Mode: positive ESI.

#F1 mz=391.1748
'89.0421' '23'
'105.0700' '100' [C8H9+]
'111.0442' '26' [C6H7O2+]
'137.0598' '49' [C8H9O2+]
'141.0465' '89'
'149.0234' '38' [C8H5O3+]
'179.0708' '20' [C10H11O3+]
'245.0843' '38'
'307.1097' '25'
'391.1749' '51' [C21H27O7+ precursor]
-> Tentative composition C21H27O7+. (p = 0.52). RT = 5.9 min

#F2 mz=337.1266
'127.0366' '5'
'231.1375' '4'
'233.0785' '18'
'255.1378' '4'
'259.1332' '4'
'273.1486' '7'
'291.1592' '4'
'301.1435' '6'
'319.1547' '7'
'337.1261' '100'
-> Reads as calcium adduct ion (CaC15H25N2O2S+). (p = 0.61). RT = 5.9 min

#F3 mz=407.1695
'283.1327' '10' [C18H19O3+]
'297.1481' '13' [C19H21O3+]
'315.1593' '12' [C19H23O4+]
'325.1434' '13' [C20H21O4+]
'329.1390' '10' [C19H21O5+]
'343.1546' '18' [C20H23O5+]
'361.1653' '14' [C20H25O6+]
'371.1472' '14'
'389.1564' '22'
'407.1684' '100' [C21H27O8+ precursor]
-> C21H27O8+; most likely C21H26O8 as [M+H]+. No structure assigned. (p = 0.81). RT = 5.9 min

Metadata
Source given for the study: environmental samples
Acquired on: Q Exactive
Study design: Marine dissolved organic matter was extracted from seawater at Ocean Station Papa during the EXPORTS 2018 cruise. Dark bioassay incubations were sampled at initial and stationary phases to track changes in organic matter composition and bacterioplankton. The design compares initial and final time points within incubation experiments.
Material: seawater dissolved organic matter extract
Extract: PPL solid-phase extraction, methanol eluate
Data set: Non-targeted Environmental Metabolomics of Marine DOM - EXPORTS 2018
